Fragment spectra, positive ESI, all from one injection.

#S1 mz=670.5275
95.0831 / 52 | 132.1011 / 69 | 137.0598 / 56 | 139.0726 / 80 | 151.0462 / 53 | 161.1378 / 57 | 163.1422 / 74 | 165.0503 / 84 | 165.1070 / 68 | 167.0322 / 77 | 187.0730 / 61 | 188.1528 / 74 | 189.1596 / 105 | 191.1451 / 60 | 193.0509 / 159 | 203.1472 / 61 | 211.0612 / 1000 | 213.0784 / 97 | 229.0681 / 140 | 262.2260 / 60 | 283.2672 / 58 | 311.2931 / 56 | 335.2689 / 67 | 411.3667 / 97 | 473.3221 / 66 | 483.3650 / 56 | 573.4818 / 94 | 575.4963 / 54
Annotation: Ion formula probably C38H72NO8+. This scan alone may not settle the call. Retention time: 565 s.

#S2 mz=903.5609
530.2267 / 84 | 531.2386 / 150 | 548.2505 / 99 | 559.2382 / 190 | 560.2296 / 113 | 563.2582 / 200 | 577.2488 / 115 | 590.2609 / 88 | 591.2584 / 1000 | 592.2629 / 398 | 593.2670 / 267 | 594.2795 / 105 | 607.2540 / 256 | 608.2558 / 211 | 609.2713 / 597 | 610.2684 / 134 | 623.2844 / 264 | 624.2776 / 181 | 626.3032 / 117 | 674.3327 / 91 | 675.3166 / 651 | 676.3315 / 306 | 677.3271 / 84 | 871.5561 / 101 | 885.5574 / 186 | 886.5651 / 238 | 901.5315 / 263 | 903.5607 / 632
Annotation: Ion formula probably C55H75N4O7+. Class: Tetrapyrroles and derivatives. (p = 0.61). Retention time: 621 s.
Peaks:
m/z 530.2267 C30H32N3O6+
m/z 560.2296 C35H32N2O5+•
m/z 591.2584 C35H35N4O5+
m/z 593.2670 C36H37N2O6+
m/z 607.2540 C35H35N4O6+
m/z 609.2713 C35H37N4O6+
m/z 610.2684 C36H38N2O7+•
m/z 623.2844 C36H39N4O6+
m/z 626.3032 C42H42O5+•
m/z 675.3166 C40H43N4O6+
m/z 903.5607 C55H75N4O7+ (precursor)

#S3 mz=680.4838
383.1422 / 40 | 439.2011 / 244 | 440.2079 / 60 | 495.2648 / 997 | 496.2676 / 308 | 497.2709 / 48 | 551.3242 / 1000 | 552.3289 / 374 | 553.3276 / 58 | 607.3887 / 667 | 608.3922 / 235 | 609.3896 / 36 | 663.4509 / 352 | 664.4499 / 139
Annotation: Ion formula probably C42H67NO4P+. Class: Organic phosphoric acids and derivatives. (p = 0.86). Retention time: 614 s.
Peaks:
m/z 439.2011 C26H32O4P+
m/z 495.2648 C30H40O4P+ (loss of C12H27N)
m/z 607.3887 C38H56O4P+ (loss of C4H11N)
m/z 663.4509 C42H64O4P+ (loss of NH3)
m/z 664.4499 C41H63NO4P+ (loss of CH4)

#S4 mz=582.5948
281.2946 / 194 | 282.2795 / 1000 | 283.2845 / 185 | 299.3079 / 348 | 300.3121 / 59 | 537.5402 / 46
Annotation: Likely formula C36H72N2O2 ([M+NH4]+, ion C36H76N3O2+). (p = 0.70). Retention time: 623 s.
Structure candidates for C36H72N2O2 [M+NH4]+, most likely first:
N-[2-(hexadecanoylamino)ethyl]octadecanamide, CCCCCCCCCCCCCCCCCC(=O)NCCNC(=O)CCCCCCCCCCCCCCC (0.48)
not listed (0.52)
Peaks:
m/z 281.2946 C18H37N2+
m/z 282.2795 C18H36NO+

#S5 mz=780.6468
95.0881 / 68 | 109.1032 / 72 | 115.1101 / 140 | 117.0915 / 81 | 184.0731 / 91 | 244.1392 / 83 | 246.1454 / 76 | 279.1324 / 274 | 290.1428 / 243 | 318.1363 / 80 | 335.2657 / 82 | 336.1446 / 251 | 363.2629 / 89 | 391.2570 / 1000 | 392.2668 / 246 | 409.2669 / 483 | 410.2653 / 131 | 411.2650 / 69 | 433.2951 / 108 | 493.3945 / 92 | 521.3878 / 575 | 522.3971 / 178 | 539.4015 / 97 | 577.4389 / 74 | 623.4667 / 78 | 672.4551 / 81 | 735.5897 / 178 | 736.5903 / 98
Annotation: Neutral losses: C2H7N to 735.5897. By mass alone: 117.0915 C6H13O2+. No formula scored well. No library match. Retention time: 597 s.

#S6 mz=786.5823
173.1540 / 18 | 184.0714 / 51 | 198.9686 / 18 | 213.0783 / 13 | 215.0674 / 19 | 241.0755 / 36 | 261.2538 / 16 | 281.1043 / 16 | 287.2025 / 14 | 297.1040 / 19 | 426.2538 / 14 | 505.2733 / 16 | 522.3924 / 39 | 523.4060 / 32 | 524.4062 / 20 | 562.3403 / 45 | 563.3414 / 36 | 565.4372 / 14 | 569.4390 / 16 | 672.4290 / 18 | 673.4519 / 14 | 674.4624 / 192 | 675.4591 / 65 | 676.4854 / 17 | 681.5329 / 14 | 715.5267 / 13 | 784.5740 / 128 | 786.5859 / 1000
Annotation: By mass alone: 173.1540 C10H21O2+. No formula scored well. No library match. Retention time: 594 s.

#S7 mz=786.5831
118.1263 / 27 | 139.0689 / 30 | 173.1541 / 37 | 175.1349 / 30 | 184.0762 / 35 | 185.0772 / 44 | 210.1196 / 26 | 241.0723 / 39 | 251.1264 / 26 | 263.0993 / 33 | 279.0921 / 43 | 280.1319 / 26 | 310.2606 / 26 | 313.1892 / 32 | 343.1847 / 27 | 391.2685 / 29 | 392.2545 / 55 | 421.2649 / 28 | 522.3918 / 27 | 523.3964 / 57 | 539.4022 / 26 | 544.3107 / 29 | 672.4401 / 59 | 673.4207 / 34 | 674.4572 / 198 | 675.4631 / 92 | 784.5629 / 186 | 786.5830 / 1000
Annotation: By mass alone: 173.1541 C10H21O2+. No formula scored well. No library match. Retention time: 596 s.

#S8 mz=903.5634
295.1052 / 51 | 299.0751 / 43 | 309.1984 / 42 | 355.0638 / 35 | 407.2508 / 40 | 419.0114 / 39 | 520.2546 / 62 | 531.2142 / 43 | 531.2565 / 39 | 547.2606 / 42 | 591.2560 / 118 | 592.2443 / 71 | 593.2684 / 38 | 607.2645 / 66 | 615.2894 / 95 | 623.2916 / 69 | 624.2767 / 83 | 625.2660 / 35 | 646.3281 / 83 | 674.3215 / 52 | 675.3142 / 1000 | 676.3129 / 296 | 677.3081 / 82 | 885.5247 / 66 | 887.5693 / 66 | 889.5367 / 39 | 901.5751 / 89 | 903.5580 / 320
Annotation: Likely formula C55H74N4O7 ([M+H]+, ion C55H75N4O7+). This scan alone may not settle the call. (p = 0.79). Retention time: 619 s.
Peaks:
m/z 407.2508 C17H35N4O7+
m/z 547.2606 C35H35N2O4+
m/z 592.2443 C35H34N3O6+
m/z 646.3281 C40H44N3O5+
m/z 674.3215 C41H44N3O6+
m/z 675.3142 C40H43N4O6+
m/z 676.3129 C41H44N2O7+•
m/z 903.5580 C55H75N4O7+ (precursor)

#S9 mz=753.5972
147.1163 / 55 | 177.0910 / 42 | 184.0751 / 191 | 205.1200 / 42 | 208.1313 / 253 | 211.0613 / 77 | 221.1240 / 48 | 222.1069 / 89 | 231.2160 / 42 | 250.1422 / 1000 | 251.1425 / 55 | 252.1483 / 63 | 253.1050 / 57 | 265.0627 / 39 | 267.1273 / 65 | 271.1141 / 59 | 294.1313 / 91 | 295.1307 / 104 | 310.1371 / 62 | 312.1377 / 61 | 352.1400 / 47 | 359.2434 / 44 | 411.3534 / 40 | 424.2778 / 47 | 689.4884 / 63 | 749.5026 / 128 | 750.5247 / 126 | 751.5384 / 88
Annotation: A weak lead: HexCer 37:4;O2, C43H77NO8, [M+NH4]+. This scan alone may not settle the call. (p = 0.54). Retention time: 562 s.
Peaks:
m/z 147.1163 C11H15+
m/z 177.0910 C11H13O2+
m/z 184.0751 C12H10NO+
m/z 250.1422 C14H20NO3+
m/z 251.1425 C18H19O+
m/z 271.1141 C8H19N2O8+
m/z 352.1400 C17H22NO7+
m/z 359.2434 C19H35O6+

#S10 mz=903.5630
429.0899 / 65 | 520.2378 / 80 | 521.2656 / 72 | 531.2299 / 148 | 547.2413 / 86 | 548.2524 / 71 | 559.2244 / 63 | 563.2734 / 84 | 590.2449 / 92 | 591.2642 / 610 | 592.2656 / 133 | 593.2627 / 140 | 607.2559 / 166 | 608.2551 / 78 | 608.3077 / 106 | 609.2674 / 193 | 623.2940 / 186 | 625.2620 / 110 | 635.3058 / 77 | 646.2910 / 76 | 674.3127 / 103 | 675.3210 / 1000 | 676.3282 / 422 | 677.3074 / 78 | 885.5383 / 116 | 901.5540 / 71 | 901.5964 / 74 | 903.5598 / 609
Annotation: Likely formula C55H74N4O7 ([M+H]+, ion C55H75N4O7+). This scan alone may not settle the call. (p = 0.76). Retention time: 620 s.
Peaks:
m/z 531.2299 C34H31N2O4+
m/z 547.2413 C31H35N2O7+
m/z 548.2524 C34H34N3O4+
m/z 559.2244 C35H31N2O5+
m/z 563.2734 C32H39N2O7+
m/z 593.2627 C36H37N2O6+
m/z 607.2559 C35H35N4O6+
m/z 609.2674 C35H37N4O6+
m/z 625.2620 C35H37N4O7+
m/z 646.2910 C39H40N3O6+
m/z 674.3127 C42H44NO7+
m/z 675.3210 C42H45NO7+•
m/z 676.3282 C42H46NO7+

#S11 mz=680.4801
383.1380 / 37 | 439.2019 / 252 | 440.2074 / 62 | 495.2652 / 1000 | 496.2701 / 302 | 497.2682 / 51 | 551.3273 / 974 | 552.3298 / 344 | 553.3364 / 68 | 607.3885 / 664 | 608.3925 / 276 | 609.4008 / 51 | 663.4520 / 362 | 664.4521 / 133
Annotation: Likely Tris(2,4-di-tert-butylphenyl)phosphate, CC(C)(C)c1ccc(OP(=O)(Oc2ccc(C(C)(C)C)cc2C(C)(C)C)Oc2ccc(C(C)(C)C)cc2C(C)(C)C)c(C(C)(C)C)c1 (C42H63O4P, [M+NH4]+). Class: Organic phosphoric acids and derivatives. (p = 0.85). Retention time: 615 s.
Structure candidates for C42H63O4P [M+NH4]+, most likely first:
Tris(2,4-di-tert-butylphenyl)phosphate, CC(C)(C)c1ccc(OP(=O)(Oc2ccc(C(C)(C)C)cc2C(C)(C)C)Oc2ccc(C(C)(C)C)cc2C(C)(C)C)c(C(C)(C)C)c1 (0.85)
not listed (0.15)
Peaks:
m/z 439.2019 C26H32O4P+
m/z 495.2652 C30H40O4P+ (loss of C12H27N)
m/z 551.3273 C34H48O4P+ (loss of C8H19N)
m/z 607.3885 C38H56O4P+ (loss of C4H11N)
m/z 663.4520 C42H64O4P+ (loss of NH3)

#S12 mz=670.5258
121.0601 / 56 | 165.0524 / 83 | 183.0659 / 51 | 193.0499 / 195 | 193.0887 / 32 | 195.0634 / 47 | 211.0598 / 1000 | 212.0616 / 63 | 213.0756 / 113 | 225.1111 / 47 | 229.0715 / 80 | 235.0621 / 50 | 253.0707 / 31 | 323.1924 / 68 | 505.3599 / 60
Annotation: Ion formula probably C38H72NO8+. This scan alone may not settle the call. (p = 0.77). Retention time: 563 s.
Structure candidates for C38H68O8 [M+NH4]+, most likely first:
CCCCCCCCCCCCC(O)C1CCC(C(O)CCC2CC(CCCCCC(O)CC3=CC(C)OC3=O)OC(C)(C)O2)O1 (0.10)
CCCCCCCCCCCCC(O)C1CCC(C(O)CCCC2OC(C)(C)OC2CCCCCC(O)CC2=CC(C)OC2=O)O1 (0.09)
CCCCCCCCCCCCCCC(O)C1CC(O)C(C2CCC(CCCCCC(O)CC3=CC(C)OC3=O)OC(C)(C)O2)O1 (0.03)
CCCCCCCCCCCCC1OC(C)(C)OC1CCC(O)C1CCC(CC(O)CCCCCC(O)CC2=CC(C)OC2=O)O1 (0.03)
CCCCCCCCCCCCC(O)C1CCC(C(O)CCC(O)C2CCC(CCCCCCC(O)CC3=CC(C)OC3=O)O2)O1 (0.03)
not listed (0.72)
Peaks:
m/z 193.0499 C10H9O4+
m/z 211.0598 C10H11O5+
m/z 213.0756 C10H13O5+
m/z 225.1111 C12H17O4+
m/z 229.0715 C10H13O6+

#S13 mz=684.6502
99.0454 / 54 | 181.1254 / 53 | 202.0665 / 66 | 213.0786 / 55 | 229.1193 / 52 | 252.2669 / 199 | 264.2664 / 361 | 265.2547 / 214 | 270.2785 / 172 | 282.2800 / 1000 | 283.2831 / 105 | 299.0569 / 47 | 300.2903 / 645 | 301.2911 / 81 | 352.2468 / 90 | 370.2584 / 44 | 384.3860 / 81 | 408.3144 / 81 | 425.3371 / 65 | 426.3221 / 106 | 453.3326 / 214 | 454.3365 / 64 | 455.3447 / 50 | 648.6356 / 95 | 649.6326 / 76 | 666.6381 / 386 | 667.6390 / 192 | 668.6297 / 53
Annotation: Likely formula C42H85NO5 ([M+H]+, ion C42H86NO5+). This scan alone may not settle the call. (p = 0.92). Retention time: 559 s.
Peaks:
m/z 252.2669 C17H34N+
m/z 270.2785 C17H36NO+
m/z 282.2800 C18H36NO+
m/z 300.2903 C18H38NO2+
m/z 666.6381 C42H84NO4+ (loss of H2O)

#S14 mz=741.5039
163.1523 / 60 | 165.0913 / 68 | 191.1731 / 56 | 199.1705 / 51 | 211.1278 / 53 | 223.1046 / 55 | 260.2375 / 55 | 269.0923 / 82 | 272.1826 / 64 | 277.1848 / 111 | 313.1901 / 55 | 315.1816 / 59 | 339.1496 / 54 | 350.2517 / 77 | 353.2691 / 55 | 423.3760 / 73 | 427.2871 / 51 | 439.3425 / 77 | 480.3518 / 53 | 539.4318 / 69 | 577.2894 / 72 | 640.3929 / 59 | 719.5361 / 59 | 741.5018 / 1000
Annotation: Ion formula probably C39H75NaO9P+. This scan alone may not settle the call. Retention time: 621 s.

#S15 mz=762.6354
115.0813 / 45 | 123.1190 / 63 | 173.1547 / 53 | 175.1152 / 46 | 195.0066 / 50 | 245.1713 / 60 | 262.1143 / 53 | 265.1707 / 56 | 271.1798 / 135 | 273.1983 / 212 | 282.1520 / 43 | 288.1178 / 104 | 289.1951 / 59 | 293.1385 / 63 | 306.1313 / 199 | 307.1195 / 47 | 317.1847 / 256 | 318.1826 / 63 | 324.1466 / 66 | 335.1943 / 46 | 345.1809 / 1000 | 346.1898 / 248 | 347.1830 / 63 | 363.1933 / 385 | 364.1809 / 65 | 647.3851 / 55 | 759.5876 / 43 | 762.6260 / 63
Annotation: A weak lead: PA O-40:1, C43H85O7P, [M+NH4]+. (p = 0.54). Retention time: 567 s.
Peaks:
m/z 289.1951 C22H25+
m/z 318.1826 C15H29NO4P+
m/z 345.1809 C17H30O5P+

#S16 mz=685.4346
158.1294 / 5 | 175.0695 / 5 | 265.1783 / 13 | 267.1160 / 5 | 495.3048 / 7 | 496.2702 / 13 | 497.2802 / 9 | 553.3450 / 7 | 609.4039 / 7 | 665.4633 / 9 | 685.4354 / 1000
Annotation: Likely Tris(2,4-di-tert-butylphenyl)phosphate, CC(C)(C)c1ccc(OP(=O)(Oc2ccc(C(C)(C)C)cc2C(C)(C)C)Oc2ccc(C(C)(C)C)cc2C(C)(C)C)c(C(C)(C)C)c1 (C42H63O4P, [M+Na]+). Class: Organic phosphoric acids and derivatives. Another ion of the same compound would help confirm this. (p = 0.75). Retention time: 613 s.
Peaks:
m/z 267.1160 C21H15+
m/z 496.2702 C28H42NaO4P+•
m/z 685.4354 C42H63NaO4P+ (precursor)

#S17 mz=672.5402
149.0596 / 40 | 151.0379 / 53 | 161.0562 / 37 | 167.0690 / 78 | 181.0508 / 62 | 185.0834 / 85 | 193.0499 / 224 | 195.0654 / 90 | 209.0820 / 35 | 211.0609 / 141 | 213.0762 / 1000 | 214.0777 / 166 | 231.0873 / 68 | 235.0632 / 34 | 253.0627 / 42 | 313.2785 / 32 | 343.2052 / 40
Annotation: Ion formula probably C38H74NO8+. (p = 0.63). Retention time: 560 s.
Peaks:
m/z 149.0596 C9H9O2+
m/z 151.0379 C8H7O3+
m/z 193.0499 C10H9O4+
m/z 195.0654 C10H11O4+
m/z 211.0609 C10H11O5+
m/z 213.0762 C10H13O5+

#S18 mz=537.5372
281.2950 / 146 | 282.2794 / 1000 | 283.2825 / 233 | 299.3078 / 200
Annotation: Tentatively N-[2-(hexadecanoylamino)ethyl]hexadecanamide, CCCCCCCCCCCCCCCC(=O)NCCNC(=O)CCCCCCCCCCCCCCC or a related isomer (C34H68N2O2, [M+H]+). Class: Fatty Acyls. (p = 0.68). Retention time: 623 s.
Structure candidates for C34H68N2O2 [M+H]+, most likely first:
N-[2-(hexadecanoylamino)ethyl]hexadecanamide, CCCCCCCCCCCCCCCC(=O)NCCNC(=O)CCCCCCCCCCCCCCC (0.68)
not listed (0.32)
Peaks:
m/z 281.2950 C18H37N2+
m/z 282.2794 C18H36NO+

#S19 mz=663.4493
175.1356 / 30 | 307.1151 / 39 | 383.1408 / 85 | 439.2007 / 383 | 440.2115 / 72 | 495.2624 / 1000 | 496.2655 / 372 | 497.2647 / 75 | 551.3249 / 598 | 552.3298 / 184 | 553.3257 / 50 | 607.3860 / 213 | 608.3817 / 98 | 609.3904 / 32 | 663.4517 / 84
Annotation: Composition C42H64O4P+; not identified further. Retention time: 614 s.

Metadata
Sample origin: Atta texana
Instrument: maXis
Sample metadata: extract: dichloromethane-methanol (2:1); method: C18 reversed phase LC, maXis Q-TOF, ESI positive; setting: fungus garden layer D; material: fungus garden
Study: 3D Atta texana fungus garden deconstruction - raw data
